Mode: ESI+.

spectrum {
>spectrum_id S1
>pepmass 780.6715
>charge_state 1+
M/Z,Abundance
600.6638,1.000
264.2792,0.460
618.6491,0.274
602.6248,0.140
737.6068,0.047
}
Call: Ion formula C47H90NO7+; adduct and structure open. This scan alone may not settle the call. Retention 1442 s.

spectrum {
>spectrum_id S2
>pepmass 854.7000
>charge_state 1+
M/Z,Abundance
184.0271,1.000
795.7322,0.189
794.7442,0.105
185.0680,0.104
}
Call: Best ion formula, uncertain: C50H97NO7P+. This scan alone may not settle the call. Retention 1443 s.

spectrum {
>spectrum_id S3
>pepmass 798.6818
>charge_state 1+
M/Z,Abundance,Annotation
780.6743,1.000,C47H90NO7+ (loss of H2O)
618.6238,0.221,
636.6021,0.093,
739.5795,0.061,
}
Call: Probably HexCer 41:1;O2, C47H91NO8, as [M+H]+. Estimated probability 0.77. Retention 1443 s.

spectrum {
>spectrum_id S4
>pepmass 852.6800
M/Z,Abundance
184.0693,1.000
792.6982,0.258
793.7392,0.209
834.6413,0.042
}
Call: Best ion formula, uncertain: C50H95NO7P+. Retention 1449 s.

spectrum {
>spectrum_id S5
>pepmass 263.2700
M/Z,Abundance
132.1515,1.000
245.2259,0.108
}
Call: Best ion formula, uncertain: C14H35N2O2+. This scan alone may not settle the call. Some main peaks are unassigned, so the spectrum may be mixed. Retention 1450 s.

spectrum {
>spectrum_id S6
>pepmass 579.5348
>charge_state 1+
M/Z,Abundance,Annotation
579.5359,1.000,C37H71O4+ precursor
95.0855,0.581,C7H11+
109.1013,0.433,C8H13+
123.1171,0.265,C9H15+
97.1012,0.236,C7H13+
239.2378,0.166,C16H31O+
137.1329,0.124,C10H17+
111.1170,0.117,C8H15+
267.2690,0.102,C18H35O+
151.1486,0.054,C11H19+
125.1327,0.039,C9H17+
96.0888,0.036,
221.2271,0.035,C16H29+
165.1643,0.034,C12H21+
249.2583,0.033,C18H33+
110.1046,0.029,
240.2413,0.026,
}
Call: Best ion formula, uncertain: C37H71O4+. Retention 1452 s.

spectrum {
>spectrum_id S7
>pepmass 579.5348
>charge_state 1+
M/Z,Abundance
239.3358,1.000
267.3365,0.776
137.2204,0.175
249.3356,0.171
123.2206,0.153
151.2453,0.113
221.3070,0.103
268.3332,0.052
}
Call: Ion formula C37H71O4+; adduct and structure open. This scan alone may not settle the call. Retention 1453 s.

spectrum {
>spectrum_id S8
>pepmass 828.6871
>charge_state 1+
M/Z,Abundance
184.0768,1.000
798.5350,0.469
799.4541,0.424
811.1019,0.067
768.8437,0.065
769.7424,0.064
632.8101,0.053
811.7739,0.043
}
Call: Best ion formula, uncertain: C48H95NO7P+. This scan alone may not settle the call. Retention 1453 s.

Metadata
Organism or sample type: Homo sapiens
Instrument: LTQ Velos ETD
Sample: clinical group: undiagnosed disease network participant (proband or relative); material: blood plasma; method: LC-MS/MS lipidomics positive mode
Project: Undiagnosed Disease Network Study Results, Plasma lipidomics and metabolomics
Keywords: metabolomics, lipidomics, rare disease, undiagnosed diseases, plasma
